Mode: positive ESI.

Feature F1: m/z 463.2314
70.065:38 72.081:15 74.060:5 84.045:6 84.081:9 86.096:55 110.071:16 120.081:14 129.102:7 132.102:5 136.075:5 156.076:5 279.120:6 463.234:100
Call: Low-mass fragments fit 156.076 C6H10N3O2+, 136.075 C8H10NO+, 132.102 C6H14NO2+, 129.102 C6H13N2O+, 120.081 C8H10N+, 110.071 C5H8N3+, 86.096 C5H12N+, 84.081 C5H10N+, 84.045 C4H6NO+, 74.060 C3H8NO+, 72.081 C4H10N+, 70.065 C4H8N+. RT = 3.5 min

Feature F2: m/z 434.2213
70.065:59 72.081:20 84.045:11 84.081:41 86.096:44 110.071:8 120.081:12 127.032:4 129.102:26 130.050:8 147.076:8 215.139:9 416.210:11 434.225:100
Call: Mass differences fit H2O to 416.210. Low-mass fragments fit 147.076 C5H11N2O3+, 130.050 C5H8NO3+, 129.102 C6H13N2O+, 120.081 C8H10N+, 110.071 C5H8N3+, 86.096 C5H12N+, 84.081 C5H10N+, 84.045 C4H6NO+, 72.081 C4H10N+, 70.065 C4H8N+. RT = 3.5 min

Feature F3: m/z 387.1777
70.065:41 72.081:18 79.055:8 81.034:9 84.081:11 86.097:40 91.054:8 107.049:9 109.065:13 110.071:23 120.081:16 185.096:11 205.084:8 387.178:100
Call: Ranked ion formulas (unconfirmed): C18H23N6O4+, score 0.36. Low-mass fragments fit 120.081 C8H10N+, 110.071 C5H8N3+, 109.065 C7H9O+, 107.049 C7H7O+, 91.054 C7H7+, 86.097 C5H12N+, 84.081 C5H10N+, 81.034 C5H5O+, 79.055 C6H7+, 72.081 C4H10N+, 70.065 C4H8N+. RT = 3.5 min

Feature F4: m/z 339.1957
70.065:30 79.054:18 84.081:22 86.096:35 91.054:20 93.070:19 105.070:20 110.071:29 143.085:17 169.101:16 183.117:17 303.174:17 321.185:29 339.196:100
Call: Mass differences fit H2O to 321.185, 2 H2O to 303.174. Low-mass fragments fit 169.101 C13H13+, 143.085 C11H11+, 110.071 C5H8N3+, 105.070 C8H9+, 93.070 C7H9+, 91.054 C7H7+, 86.096 C5H12N+, 84.081 C5H10N+, 79.054 C6H7+, 70.065 C4H8N+. RT = 3.6 min

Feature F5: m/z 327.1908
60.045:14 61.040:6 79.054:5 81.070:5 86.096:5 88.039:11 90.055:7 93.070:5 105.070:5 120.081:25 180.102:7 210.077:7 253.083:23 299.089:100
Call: Low-mass fragments fit 120.081 C8H10N+, 93.070 C7H9+, 90.055 C3H8NO2+, 88.039 C3H6NO2+, 81.070 C6H9+, 79.054 C6H7+, 60.045 C2H6NO+. RT = 3.6 min

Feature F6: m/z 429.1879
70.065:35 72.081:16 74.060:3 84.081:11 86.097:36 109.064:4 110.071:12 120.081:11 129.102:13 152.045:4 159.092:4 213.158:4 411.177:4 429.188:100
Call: Ranked ion formulas (unconfirmed): C20H25N6O5+, score 0.68. Top candidate: [M+H]+ of C20H24N6O5. Under C20H25N6O5+: main product ions: 411.177 C20H23N6O4+, 159.092 C10H11N2+, 152.045 C6H6N3O2+, 129.102 C6H13N2O+, 120.081 C8H10N+, 110.071 C5H8N3+, 109.064 C7H9O+, 86.097 C5H12N+, 84.081 C5H10N+, 74.060 C3H8NO+, 72.081 C4H10N+, 70.065 C4H8N+. Mass differences fit H2O to 411.177. RT = 3.6 min

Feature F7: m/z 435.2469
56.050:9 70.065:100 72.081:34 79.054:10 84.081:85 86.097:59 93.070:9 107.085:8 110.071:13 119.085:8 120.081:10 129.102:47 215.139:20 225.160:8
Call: Low-mass fragments fit 129.102 C6H13N2O+, 120.081 C8H10N+, 119.085 C9H11+, 110.071 C5H8N3+, 107.085 C8H11+, 93.070 C7H9+, 86.097 C5H12N+, 84.081 C5H10N+, 79.054 C6H7+, 72.081 C4H10N+, 70.065 C4H8N+, 56.050 C3H6N+. RT = 3.6 min

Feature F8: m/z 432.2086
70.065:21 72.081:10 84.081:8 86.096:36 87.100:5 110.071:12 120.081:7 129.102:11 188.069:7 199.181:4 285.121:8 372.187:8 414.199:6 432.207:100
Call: Ranked ion formulas (unconfirmed): C17H30N5O8+, score 0.37. Mass differences fit H2O to 414.199, C2H4O2 to 372.187. Low-mass fragments fit 129.102 C6H13N2O+, 120.081 C8H10N+, 110.071 C5H8N3+, 86.096 C5H12N+, 84.081 C5H10N+, 72.081 C4H10N+, 70.065 C4H8N+. RT = 3.6 min

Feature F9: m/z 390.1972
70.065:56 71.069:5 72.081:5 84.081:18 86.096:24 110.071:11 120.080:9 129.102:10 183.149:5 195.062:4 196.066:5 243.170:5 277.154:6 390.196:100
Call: Low-mass fragments fit 129.102 C6H13N2O+, 120.080 C8H10N+, 110.071 C5H8N3+, 86.096 C5H12N+, 84.081 C5H10N+, 72.081 C4H10N+, 70.065 C4H8N+. RT = 3.6 min

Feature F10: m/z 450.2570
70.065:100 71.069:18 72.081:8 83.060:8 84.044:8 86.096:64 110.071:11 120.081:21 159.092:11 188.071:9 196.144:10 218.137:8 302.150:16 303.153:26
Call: Low-mass fragments fit 159.092 C10H11N2+, 120.081 C8H10N+, 110.071 C5H8N3+, 86.096 C5H12N+, 84.044 C4H6NO+, 83.060 C4H7N2+, 72.081 C4H10N+, 70.065 C4H8N+. RT = 3.6 min

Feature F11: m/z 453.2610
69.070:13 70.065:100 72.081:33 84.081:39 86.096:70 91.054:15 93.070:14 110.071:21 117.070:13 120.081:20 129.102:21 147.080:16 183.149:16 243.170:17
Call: Ranked ion formulas (unconfirmed): C24H33N6O3+, score 0.35. Low-mass fragments fit 129.102 C6H13N2O+, 120.081 C8H10N+, 117.070 C9H9+, 110.071 C5H8N3+, 93.070 C7H9+, 91.054 C7H7+, 86.096 C5H12N+, 84.081 C5H10N+, 72.081 C4H10N+, 70.065 C4H8N+, 69.070 C5H9+. RT = 3.6 min

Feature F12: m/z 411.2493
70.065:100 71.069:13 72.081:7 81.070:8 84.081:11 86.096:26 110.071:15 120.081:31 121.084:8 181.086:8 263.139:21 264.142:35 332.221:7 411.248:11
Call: Low-mass fragments fit 120.081 C8H10N+, 110.071 C5H8N3+, 86.096 C5H12N+, 84.081 C5H10N+, 81.070 C6H9+, 72.081 C4H10N+, 70.065 C4H8N+. RT = 3.6 min

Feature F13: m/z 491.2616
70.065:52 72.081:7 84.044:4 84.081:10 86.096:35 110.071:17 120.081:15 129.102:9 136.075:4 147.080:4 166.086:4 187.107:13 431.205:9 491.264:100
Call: Low-mass fragments fit 129.102 C6H13N2O+, 120.081 C8H10N+, 110.071 C5H8N3+, 86.096 C5H12N+, 84.081 C5H10N+, 84.044 C4H6NO+, 72.081 C4H10N+, 70.065 C4H8N+. RT = 3.7 min

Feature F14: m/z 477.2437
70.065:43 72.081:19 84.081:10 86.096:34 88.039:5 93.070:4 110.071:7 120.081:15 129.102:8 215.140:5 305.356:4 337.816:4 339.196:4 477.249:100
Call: Low-mass fragments fit 129.102 C6H13N2O+, 120.081 C8H10N+, 110.071 C5H8N3+, 93.070 C7H9+, 88.039 C3H6NO2+, 86.096 C5H12N+, 84.081 C5H10N+, 72.081 C4H10N+, 70.065 C4H8N+. RT = 3.7 min

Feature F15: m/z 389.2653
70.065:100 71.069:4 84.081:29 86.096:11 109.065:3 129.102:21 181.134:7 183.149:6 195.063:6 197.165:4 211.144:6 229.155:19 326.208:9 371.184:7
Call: Ranked ion formulas (unconfirmed): C19H37N2O6+, score 0.19. Low-mass fragments fit 129.102 C6H13N2O+, 86.096 C5H12N+, 84.081 C5H10N+, 70.065 C4H8N+. RT = 3.7 min

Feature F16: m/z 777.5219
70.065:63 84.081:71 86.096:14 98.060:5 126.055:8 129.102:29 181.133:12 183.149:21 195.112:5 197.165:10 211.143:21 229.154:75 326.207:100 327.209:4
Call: Low-mass fragments fit 129.102 C6H13N2O+, 126.055 C6H8NO2+, 86.096 C5H12N+, 84.081 C5H10N+, 70.065 C4H8N+. RT = 3.7 min

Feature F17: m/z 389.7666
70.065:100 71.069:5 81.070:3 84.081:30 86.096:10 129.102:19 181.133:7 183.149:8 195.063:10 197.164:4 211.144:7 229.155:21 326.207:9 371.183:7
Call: Low-mass fragments fit 129.102 C6H13N2O+, 86.096 C5H12N+, 84.081 C5H10N+, 70.065 C4H8N+. RT = 3.7 min

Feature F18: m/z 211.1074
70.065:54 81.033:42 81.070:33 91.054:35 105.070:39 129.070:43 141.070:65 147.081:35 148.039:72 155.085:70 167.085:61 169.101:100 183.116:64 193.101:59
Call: Low-mass fragments fit 129.070 C10H9+, 105.070 C8H9+, 91.054 C7H7+, 81.070 C6H9+, 81.033 C5H5O+, 70.065 C4H8N+. RT = 3.7 min

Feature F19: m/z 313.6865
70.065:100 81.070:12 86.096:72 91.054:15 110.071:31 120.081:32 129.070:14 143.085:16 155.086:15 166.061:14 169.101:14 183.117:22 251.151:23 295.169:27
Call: Low-mass fragments fit 110.071 C5H8N3+, 91.054 C7H7+, 86.096 C5H12N+, 81.070 C6H9+, 70.065 C4H8N+. RT = 3.7 min

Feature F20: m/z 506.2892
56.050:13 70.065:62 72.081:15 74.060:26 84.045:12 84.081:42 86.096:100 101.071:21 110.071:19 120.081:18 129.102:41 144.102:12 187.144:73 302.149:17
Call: Tentative composition C25H45ClNO7+. The call may need more than this one scan. RT = 3.7 min

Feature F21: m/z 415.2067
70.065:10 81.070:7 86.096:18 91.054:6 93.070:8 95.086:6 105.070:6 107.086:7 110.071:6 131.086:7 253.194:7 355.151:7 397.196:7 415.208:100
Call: Mass differences fit H2O to 397.196. Low-mass fragments fit 131.086 C10H11+, 110.071 C5H8N3+, 107.086 C8H11+, 105.070 C8H9+, 95.086 C7H11+, 93.070 C7H9+, 91.054 C7H7+, 86.096 C5H12N+, 81.070 C6H9+, 70.065 C4H8N+. RT = 3.7 min

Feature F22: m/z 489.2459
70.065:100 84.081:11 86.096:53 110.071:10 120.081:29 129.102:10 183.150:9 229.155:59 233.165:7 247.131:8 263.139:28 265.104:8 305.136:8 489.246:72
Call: Ranked ion formulas (unconfirmed): C23H33N6O6+, score 0.23. Low-mass fragments fit 129.102 C6H13N2O+, 120.081 C8H10N+, 110.071 C5H8N3+, 86.096 C5H12N+, 84.081 C5H10N+, 70.065 C4H8N+. RT = 3.7 min

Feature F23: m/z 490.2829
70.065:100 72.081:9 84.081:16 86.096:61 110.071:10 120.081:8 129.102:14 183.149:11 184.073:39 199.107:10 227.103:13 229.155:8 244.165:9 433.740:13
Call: Low-mass fragments fit 129.102 C6H13N2O+, 120.081 C8H10N+, 110.071 C5H8N3+, 86.096 C5H12N+, 84.081 C5H10N+, 72.081 C4H10N+, 70.065 C4H8N+. RT = 3.8 min

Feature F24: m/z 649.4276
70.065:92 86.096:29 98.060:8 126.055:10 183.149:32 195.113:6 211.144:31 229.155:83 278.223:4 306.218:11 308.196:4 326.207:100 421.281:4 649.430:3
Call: Low-mass fragments fit 126.055 C6H8NO2+, 98.060 C5H8NO+, 86.096 C5H12N+, 70.065 C4H8N+. RT = 3.8 min

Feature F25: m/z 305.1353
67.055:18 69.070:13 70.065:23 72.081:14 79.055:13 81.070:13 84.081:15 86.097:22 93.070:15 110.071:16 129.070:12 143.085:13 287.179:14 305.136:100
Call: Ranked ion formulas (unconfirmed): C13H17N6O3+, score 0.15. Low-mass fragments fit 143.085 C11H11+, 129.070 C10H9+, 110.071 C5H8N3+, 93.070 C7H9+, 86.097 C5H12N+, 84.081 C5H10N+, 81.070 C6H9+, 79.055 C6H7+, 72.081 C4H10N+, 70.065 C4H8N+, 69.070 C5H9+, 67.055 C5H7+. RT = 3.8 min

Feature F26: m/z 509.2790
56.050:6[C3H6N+] 70.065:25[C4H8N+] 72.081:20[C4H10N+] 84.081:6[C5H10N+] 86.096:100[C5H12N+] 104.053:19[C4H10NS+] 110.071:7[C5H8N3+] 118.086:7[C5H12NO2+] 120.081:8[C8H10N+] 158.101:25[C8H16NS+] 166.085:6[C9H12NO2+] 203.121:58[C9H19N2OS+] 231.116:44 279.170:34[C15H23N2O3+]
Call: Likely formula C25H40N4O5S ([M+H]+, ion C25H41N4O5S+). RT = 3.8 min.
Possible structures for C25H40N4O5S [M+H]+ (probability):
  CCC(C)C(NC(=O)C(NC(=O)C(N)CCSC)C(C)C)C(=O)NC(Cc1ccccc1)C(=O)O (in silico) (4%)
  CSCCC(N)C(=O)NC(C(=O)NC(CC(C)C)C(=O)NC(Cc1ccccc1)C(=O)O)C(C)C (in silico) (4%)
  CCC(C)C(NC(=O)C(CCSC)NC(=O)C(N)C(C)C)C(=O)NC(Cc1ccccc1)C(=O)O (in silico) (3%)
  none of these (89%)

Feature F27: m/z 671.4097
70.065:37[C4H8N+] 72.081:8[C4H10N+] 86.097:34[C5H12N+] 87.124:6 110.071:9[C5H8N3+] 138.052:10[C5H9NNaO2+] 235.105:19[C10H16N2NaO3+] 318.216:20[C16H29N3NaO2+] 348.189:20[C16H27N3NaO4+] 364.223:14 383.922:6 461.274:30[C22H38N4NaO5+] 558.327:56 671.411:100[C33H56N6NaO7+ (precursor)]
Call: Tentative composition C33H56N6NaO7+. RT = 3.8 min

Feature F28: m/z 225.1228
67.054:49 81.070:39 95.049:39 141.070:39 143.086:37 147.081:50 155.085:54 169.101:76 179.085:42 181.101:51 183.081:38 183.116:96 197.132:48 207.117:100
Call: Low-mass fragments fit 95.049 C6H7O+, 81.070 C6H9+, 67.054 C5H7+. RT = 3.8 min

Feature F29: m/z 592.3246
60.081:8[C3H10N+] 70.065:9[C4H8N+] 84.081:6[C5H10N+] 86.097:37[C5H12N+] 93.070:3 104.107:84[C5H14NO+] 110.071:5 120.081:7[C8H10N+] 125.000:7[C2H6O4P+] 127.032:6 129.102:5 184.073:100[C5H15NO4P+] 216.080:4 574.315:4
Call: Tentatively 2-(prostaglandin H2)-glycero-3-phosphocholine, CCCCCC(O)C=CC1C2CC(OO2)C1CC=CCCCC(=O)OC(CO)COP(=O)([O-])OCC[N+](C)(C)C or a related isomer (C28H50NO10P, [M+H]+). Likely class: Fatty Acyls. RT = 3.8 min.
Possible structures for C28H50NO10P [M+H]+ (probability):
  2-(prostaglandin H2)-glycero-3-phosphocholine, CCCCCC(O)C=CC1C2CC(OO2)C1CC=CCCCC(=O)OC(CO)COP(=O)([O-])OCC[N+](C)(C)C (16%)
  2-(prostaglandin E2)-glycero-3-phosphocholine, CCCCCC(O)C=CC1C(O)CC(=O)C1CC=CCCCC(=O)OC(CO)COP(=O)([O-])OCC[N+](C)(C)C (12%)
  none of these (72%)

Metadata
Source given for the study: environmental samples
Instrument: Q Exactive
Sample: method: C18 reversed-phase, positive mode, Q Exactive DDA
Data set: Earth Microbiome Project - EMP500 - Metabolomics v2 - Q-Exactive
